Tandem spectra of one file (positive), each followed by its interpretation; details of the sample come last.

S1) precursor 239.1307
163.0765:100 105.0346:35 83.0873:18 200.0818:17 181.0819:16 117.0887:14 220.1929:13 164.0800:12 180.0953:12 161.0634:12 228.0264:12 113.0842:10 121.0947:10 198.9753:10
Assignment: Ion formula probably C13H19O4+. This scan alone may not settle the call. RT 85 s.

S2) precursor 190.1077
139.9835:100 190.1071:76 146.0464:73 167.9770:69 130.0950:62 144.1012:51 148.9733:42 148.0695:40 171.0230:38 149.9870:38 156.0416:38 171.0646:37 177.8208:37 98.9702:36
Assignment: Ion formula probably C8H16NO4+. Some main peaks are unassigned, so the spectrum may be mixed. RT 102 s.

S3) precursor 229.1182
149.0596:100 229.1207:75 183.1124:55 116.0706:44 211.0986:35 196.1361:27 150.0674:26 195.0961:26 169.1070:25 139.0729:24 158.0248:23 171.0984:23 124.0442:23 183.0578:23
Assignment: The ion is C10H17N2O4+. This scan alone may not settle the call. Some main peaks are unassigned, so the spectrum may be mixed. RT 96 s.

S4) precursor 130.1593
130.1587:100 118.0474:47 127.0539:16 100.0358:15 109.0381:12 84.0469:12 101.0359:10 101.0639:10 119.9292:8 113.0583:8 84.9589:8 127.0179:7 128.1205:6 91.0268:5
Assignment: Ion formula probably C8H20N+. RT 84 s.

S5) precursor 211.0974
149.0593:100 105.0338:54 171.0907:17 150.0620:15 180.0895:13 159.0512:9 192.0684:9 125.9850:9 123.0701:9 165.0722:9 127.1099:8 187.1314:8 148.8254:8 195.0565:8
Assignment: Likely formula C11H14O4 ([M+H]+, ion C11H15O4+). Likely class: Benzene and substituted derivatives. Confidence 0.82. RT 87 s.
Peak assignments: m/z 149.0593 C9H9O2+ (loss of C2H6O2); m/z 105.0338 C7H5O+ (loss of C4H10O3)
Chance of each structure for C11H14O4 [M+H]+: 0.38 2-(2-Hydroxyethoxy)ethyl benzoate, O=C(OCCOCCO)c1ccccc1; 0.62 not listed

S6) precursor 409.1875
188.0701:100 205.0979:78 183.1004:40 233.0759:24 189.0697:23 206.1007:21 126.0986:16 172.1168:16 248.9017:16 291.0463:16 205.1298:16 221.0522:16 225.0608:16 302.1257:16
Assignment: Tentatively Tryptophan, NC(Cc1c[nH]c2ccccc12)C(=O)O (C11H12N2O2, [2M+H]+). Another ion of the same compound would help confirm this. Confidence 0.54. RT 78 s.
Peak assignments: m/z 225.0608 C8H9N4O4+ (loss of C14H16); m/z 205.1298 C7H17N4O3+; m/z 205.0979 C11H13N2O2+; m/z 189.0697 C15H9+; m/z 188.0701 C11H10NO2+

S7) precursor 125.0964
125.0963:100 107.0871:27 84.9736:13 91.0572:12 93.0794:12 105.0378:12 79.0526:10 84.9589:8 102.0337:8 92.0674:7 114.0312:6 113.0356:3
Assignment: Ion formula probably C8H13O+. RT 85 s.

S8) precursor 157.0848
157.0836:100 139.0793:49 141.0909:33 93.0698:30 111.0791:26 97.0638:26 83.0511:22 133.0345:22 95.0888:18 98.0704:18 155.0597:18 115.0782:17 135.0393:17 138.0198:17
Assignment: Ion formula probably C6H14NaO3+. Another ion of the same compound would help confirm this. Some main peaks are unassigned, so the spectrum may be mixed. RT 93 s.

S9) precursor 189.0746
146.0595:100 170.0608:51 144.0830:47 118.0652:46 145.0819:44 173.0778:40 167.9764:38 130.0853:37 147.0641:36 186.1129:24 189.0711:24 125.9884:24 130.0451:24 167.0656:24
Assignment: Unknown. RT 94 s.

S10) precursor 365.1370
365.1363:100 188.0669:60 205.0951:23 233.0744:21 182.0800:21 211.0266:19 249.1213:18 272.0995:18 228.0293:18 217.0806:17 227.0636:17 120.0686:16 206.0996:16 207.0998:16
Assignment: Ion formula probably C20H22NaO5+. Another ion of the same compound would help confirm this. Some main peaks are unassigned, so the spectrum may be mixed. RT 102 s.

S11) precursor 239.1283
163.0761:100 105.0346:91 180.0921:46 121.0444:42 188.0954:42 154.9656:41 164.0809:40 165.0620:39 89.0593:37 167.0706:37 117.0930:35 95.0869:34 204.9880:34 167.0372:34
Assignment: Ion formula probably C13H19O4+. Some main peaks are unassigned, so the spectrum may be mixed. RT 82 s.

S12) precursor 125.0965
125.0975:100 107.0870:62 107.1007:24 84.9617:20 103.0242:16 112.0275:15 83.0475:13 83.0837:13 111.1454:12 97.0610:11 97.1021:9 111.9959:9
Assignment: Likely formula C8H12O ([M+H]+, ion C8H13O+). RT 90 s.

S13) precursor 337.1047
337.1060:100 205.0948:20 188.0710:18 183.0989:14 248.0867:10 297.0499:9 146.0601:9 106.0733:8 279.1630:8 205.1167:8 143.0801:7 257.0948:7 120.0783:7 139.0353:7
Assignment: Ion formula probably C18H18NaO5+. Another ion of the same compound would help confirm this. RT 83 s.

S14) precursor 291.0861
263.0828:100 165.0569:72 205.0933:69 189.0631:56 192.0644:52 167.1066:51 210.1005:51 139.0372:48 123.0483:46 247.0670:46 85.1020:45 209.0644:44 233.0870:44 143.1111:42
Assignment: Ion formula probably C15H15O6+. This scan alone may not settle the call. Some main peaks are unassigned, so the spectrum may be mixed. RT 80 s.

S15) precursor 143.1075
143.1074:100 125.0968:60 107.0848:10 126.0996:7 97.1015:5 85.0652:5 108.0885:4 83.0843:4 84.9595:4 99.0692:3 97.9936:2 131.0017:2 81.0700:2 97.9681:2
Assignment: Likely formula C8H14O2 ([M+H]+, ion C8H15O2+). This scan alone may not settle the call. Confidence 0.74. RT 86 s.
Peak assignments: m/z 143.1074 C8H15O2+ precursor; m/z 125.0968 C8H13O+ (loss of H2O); m/z 107.0848 C8H11+ (loss of 2 H2O); m/z 97.1015 C7H13+ (loss of CH2O2); m/z 85.0652 C5H9O+ (loss of C3H6O); m/z 83.0843 C6H11+ (loss of C2H4O2)

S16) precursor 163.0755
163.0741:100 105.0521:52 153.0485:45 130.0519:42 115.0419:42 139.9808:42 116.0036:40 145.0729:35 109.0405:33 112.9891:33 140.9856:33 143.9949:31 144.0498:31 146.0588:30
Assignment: Ion formula probably C10H11O2+. This scan alone may not settle the call. Some main peaks are unassigned, so the spectrum may be mixed. RT 97 s.

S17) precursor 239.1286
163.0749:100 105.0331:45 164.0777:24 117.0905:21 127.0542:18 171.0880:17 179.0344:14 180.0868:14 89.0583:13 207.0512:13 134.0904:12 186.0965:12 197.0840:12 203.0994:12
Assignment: Likely formula C13H18O4 ([M+H]+, ion C13H19O4+). Confidence 0.78. RT 79 s.
Peak assignments: m/z 163.0749 C10H11O2+ (loss of C3H8O2); m/z 127.0542 C10H7+ (loss of C3H12O4); m/z 117.0905 C6H13O2+ (loss of C7H6O2); m/z 105.0331 C7H5O+ (loss of C6H14O3); m/z 89.0583 C4H9O2+ (loss of C9H10O2)
Chance of each structure for C13H18O4 [M+H]+: 0.32 1-(2-hydroxypropoxy)propan-2-yl benzoate, CC(O)COCC(C)OC(=O)c1ccccc1; 0.07 1-(1-hydroxypropan-2-yloxy)propan-2-yl benzoate, CC(CO)OCC(C)OC(=O)c1ccccc1; 0.61 not listed

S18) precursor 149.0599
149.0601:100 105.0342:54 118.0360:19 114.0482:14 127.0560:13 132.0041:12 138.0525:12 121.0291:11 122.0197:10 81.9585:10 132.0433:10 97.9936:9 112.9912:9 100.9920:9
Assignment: Likely formula C9H8O2 ([M+H]+, ion C9H9O2+). RT 82 s.

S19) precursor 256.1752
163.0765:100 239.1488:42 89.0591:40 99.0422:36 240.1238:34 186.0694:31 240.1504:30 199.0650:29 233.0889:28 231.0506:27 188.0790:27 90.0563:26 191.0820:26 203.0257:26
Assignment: Losses from the precursor: NH3 to 239.1488. RT 101 s.

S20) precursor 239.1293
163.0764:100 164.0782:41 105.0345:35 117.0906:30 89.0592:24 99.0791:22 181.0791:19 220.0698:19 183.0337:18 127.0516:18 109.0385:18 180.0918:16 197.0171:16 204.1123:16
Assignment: The ion is C13H19O4+. This scan alone may not settle the call. Some main peaks are unassigned, so the spectrum may be mixed. RT 91 s.

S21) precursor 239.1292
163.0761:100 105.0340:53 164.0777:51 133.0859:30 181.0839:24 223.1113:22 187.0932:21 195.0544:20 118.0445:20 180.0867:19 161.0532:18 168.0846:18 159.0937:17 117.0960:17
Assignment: Ion formula probably C13H19O4+. This scan alone may not settle the call. Some main peaks are unassigned, so the spectrum may be mixed. RT 84 s.

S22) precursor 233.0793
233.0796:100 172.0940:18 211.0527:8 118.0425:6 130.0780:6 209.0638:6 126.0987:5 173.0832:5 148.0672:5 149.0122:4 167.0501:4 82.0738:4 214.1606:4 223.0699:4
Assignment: Ion formula probably C11H14NaO4+. Another ion of the same compound would help confirm this. RT 97 s.

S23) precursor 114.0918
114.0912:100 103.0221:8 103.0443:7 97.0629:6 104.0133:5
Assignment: The ion is C6H12NO+. RT 81 s.

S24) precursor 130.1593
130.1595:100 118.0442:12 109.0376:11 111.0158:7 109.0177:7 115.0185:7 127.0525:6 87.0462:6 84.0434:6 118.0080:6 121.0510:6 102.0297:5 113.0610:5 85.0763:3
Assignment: Ion formula probably C8H20N+. RT 86 s.

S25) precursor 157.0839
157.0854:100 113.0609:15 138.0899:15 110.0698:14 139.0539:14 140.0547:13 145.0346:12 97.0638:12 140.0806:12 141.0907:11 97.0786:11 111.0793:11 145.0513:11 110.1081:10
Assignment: Losses from the precursor: CH2O2 to 111.0793. Small ions: 113.0609 C6H9O2+. RT 82 s.

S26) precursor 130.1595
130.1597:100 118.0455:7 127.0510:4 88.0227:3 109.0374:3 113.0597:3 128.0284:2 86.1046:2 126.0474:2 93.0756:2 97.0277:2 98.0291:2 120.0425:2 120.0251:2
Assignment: Ion formula probably C8H20N+. RT 90 s.

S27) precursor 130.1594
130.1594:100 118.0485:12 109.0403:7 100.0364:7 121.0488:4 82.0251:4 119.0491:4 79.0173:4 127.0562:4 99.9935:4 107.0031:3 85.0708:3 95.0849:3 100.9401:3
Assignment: Ion formula probably C8H20N+. RT 89 s.

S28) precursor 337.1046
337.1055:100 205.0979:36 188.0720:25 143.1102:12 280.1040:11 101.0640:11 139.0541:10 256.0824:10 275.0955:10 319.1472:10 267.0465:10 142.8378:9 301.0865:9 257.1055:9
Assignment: Ion formula probably C18H18NaO5+. Another ion of the same compound would help confirm this. RT 85 s.

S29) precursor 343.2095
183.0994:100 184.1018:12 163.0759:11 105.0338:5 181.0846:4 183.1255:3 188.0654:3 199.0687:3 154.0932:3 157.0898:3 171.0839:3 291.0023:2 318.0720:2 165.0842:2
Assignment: Unassigned. RT 89 s.

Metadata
Organism or sample type: Homo sapiens
Mass spectrometer: maXis (Bruker Daltonics maXis series)
Preparation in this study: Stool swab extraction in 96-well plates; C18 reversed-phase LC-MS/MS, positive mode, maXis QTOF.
Material: human stool
Title: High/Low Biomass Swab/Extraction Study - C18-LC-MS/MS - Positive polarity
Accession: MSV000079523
